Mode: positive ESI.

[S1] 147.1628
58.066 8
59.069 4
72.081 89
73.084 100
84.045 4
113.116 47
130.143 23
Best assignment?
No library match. No confident formula. Fragments with one fitting formula: 58.066 C3H8N+. The spectrum may be mixed. Retention 10.4 min. Collision energy 30.

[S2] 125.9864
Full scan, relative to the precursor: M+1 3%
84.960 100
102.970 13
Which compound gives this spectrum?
Reads as calcium adduct ion (CaC3H4NO2+). (p = 0.65). Retention 10.4 min. Collision energy 30.

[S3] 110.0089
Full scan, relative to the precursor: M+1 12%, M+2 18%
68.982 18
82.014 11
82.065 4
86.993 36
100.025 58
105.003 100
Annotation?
Reads as magnesium adduct ion (MgC3H4NO2+). (p = 0.96). Retention 10.4 min. Collision energy 30.

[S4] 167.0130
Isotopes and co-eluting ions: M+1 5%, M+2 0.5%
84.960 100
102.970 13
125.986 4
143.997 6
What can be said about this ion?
Reads as inorganic or metal-containing ion. (p = 0.80). Retention 10.4 min. Collision energy 30.

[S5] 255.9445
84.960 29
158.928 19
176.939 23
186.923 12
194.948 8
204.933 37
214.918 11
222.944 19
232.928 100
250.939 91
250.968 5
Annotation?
Reads as inorganic or metal-containing ion. (p = 0.80). Retention 10.4 min. Collision energy 30.

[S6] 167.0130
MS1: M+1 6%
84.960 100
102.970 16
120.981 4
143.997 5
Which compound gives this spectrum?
Reads as inorganic or metal-containing ion. (p = 0.80). Retention 10.5 min. Collision energy 30.

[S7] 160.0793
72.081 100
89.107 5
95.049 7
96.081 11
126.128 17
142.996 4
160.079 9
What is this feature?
Likely 6-methylsulfinylhexanenitrile, C[S+]([O-])CCCCCC#N (C7H13NOS, [M+H]+). (p = 0.72) The spectrum may be mixed. Retention 10.4 min. Collision energy 30.
Ranked candidates for C7H13NOS [M+H]+: 6-methylsulfinylhexanenitrile, C[S+]([O-])CCCCCC#N, p=72%; something else, p=28%
Peaks: 72.081 C4H10N+ (C3H4OS lost); 95.049 C6H7O+ (CH7NS lost); 96.081 C6H10N+ (piece *CCCCCC#N); 160.079 precursor

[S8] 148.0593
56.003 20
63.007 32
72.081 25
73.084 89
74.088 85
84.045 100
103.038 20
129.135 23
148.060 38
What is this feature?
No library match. No confident formula. Fragments with one fitting formula: 84.045 C4H6NO+, 72.081 C4H10N+. Often a marker: 84.045 (glutamate or glutamine fragment); isomers are possible. The spectrum may be mixed. Retention 10.4 min. Collision energy 30.

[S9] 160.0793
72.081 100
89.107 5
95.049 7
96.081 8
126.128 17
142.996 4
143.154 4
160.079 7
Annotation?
Likely 6-methylsulfinylhexanenitrile, C[S+]([O-])CCCCCC#N (C7H13NOS, [M+H]+). (p = 0.72) The spectrum may be mixed. Retention 10.4 min. Collision energy 30.
Ranked candidates for C7H13NOS [M+H]+: 6-methylsulfinylhexanenitrile, C[S+]([O-])CCCCCC#N, p=72%; something else, p=28%
Peaks: 72.081 C4H10N+ (C3H4OS lost); 95.049 C6H7O+ (CH7NS lost); 96.081 C6H10N+ (piece *CCCCCC#N); 160.079 precursor

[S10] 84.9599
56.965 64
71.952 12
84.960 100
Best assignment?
Reads as inorganic or metal-containing ion. (p = 0.80). Retention 10.5 min. Collision energy 30.

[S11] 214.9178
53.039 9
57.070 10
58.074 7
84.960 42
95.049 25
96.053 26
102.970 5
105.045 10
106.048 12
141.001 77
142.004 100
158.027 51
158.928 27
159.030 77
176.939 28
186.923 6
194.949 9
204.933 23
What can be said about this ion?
Reads as inorganic or metal-containing ion. A better scan would help confirm this. (p = 0.78) The spectrum may be mixed. Retention 10.4 min. Collision energy 30.

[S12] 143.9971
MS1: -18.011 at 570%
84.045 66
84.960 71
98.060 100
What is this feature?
Reads as inorganic or metal-containing ion. A better scan would help confirm this. (p = 0.78). Retention 10.4 min. Collision energy 30.

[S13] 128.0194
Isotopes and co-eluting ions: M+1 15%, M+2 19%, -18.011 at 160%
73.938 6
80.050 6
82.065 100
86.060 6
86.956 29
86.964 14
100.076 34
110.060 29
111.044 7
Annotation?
Reads as inorganic or metal-containing ion. A better scan would help confirm this. (p = 0.78). Retention 10.4 min. Collision energy 30.

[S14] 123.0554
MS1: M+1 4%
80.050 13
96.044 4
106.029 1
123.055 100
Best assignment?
Likely Nicotinamide, NC(=O)c1cccnc1 (C6H6N2O, [M+H]+). Class: Pyridines and derivatives. (p = 0.77). Retention 10.4 min. Collision energy 30.
Ranked candidates for C6H6N2O [M+H]+: Nicotinamide, NC(=O)c1cccnc1, p=77%; something else, p=23%
Peaks: 80.050 C5H6N+ (HNCO lost); 96.044 C5H6NO+ (HCN lost); 106.029 C6H4NO+ (NH3 lost); 123.055 precursor

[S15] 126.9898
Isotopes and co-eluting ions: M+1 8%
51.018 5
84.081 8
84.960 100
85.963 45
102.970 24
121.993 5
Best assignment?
Reads as inorganic or metal-containing ion. (p = 0.80). Retention 10.4 min. Collision energy 30.

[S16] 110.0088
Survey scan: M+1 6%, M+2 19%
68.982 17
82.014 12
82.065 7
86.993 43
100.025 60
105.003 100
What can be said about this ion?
Reads as magnesium adduct ion (MgC3H4NO2+). (p = 0.96). Retention 10.5 min. Collision energy 30.

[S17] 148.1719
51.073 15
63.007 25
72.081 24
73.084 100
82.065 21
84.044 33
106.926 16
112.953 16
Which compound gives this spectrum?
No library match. No confident formula. The spectrum may be mixed. Retention 10.5 min. Collision energy 30.

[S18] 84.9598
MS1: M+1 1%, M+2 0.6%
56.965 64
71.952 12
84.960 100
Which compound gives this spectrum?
Reads as inorganic or metal-containing ion. (p = 0.80). Retention 10.4 min. Collision energy 30.

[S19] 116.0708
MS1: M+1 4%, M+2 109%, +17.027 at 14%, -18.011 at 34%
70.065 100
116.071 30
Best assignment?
C5H10NO2+; most likely C5H9NO2 as [M+H]+. No structure assigned. A better scan would help confirm this. (p = 0.73). Retention 10.5 min. Collision energy 30.
Ranked candidates for C5H9NO2 [M+H]+: Proline, O=C(O)C1CCCN1, p=32%; something else, p=68%
Peaks: 70.065 C4H8N+ (CH2O2 lost); 116.071 precursor

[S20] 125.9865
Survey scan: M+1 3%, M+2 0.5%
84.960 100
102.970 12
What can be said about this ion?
Reads as calcium adduct ion (CaC3H4NO2+). (p = 0.65). Retention 10.5 min. Collision energy 30.

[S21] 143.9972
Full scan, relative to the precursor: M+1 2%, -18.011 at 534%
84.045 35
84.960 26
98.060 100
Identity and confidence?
Reads as inorganic or metal-containing ion. A better scan would help confirm this. (p = 0.78). Retention 10.5 min. Collision energy 30.

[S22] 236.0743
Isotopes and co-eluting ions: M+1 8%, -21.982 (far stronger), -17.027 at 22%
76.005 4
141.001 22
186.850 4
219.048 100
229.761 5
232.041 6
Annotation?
The ion is C12H14NO2S+. A better scan would help confirm this. (p = 0.98). Retention 10.4 min. Collision energy 30.
Peaks: 141.001 C6H5O2S+ (C6H9N lost); 219.048 C12H11O2S+ (NH3 lost)

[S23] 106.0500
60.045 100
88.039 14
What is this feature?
Tentatively SERINE, NC(CO)C(=O)O (C3H7NO3, [M+H]+). Class: Carboxylic acids and derivatives. (p = 0.62). Retention 10.4 min. Collision energy 30.
Ranked candidates for C3H7NO3 [M+H]+: SERINE, NC(CO)C(=O)O, p=62%; something else, p=38%
Peaks: 60.045 C2H6NO+ (CH2O2 lost); 88.039 C3H6NO2+ (H2O lost)

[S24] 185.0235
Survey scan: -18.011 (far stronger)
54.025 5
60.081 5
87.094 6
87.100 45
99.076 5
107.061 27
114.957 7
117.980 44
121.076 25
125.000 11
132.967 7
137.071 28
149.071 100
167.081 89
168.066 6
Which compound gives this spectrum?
Reads as inorganic or metal-containing ion. A better scan would help confirm this. (p = 0.78). Retention 10.4 min. Collision energy 30.

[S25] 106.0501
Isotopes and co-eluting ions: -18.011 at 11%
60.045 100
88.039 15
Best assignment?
Tentatively SERINE, NC(CO)C(=O)O (C3H7NO3, [M+H]+). (p = 0.62). Retention 10.4 min. Collision energy 30.
Ranked candidates for C3H7NO3 [M+H]+: SERINE, NC(CO)C(=O)O, p=62%; something else, p=38%
Peaks: 60.045 C2H6NO+ (CH2O2 lost); 88.039 C3H6NO2+ (H2O lost)

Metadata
Species: Arabidopsis thaliana
Mass spectrometer: Thermo Q Exactive HF hybrid Orbitrap
Material: plant tissue
Method: HILIC amide, positive mode
Dataset: Arabidopsis Nit1 knockout metabolomics
Accession: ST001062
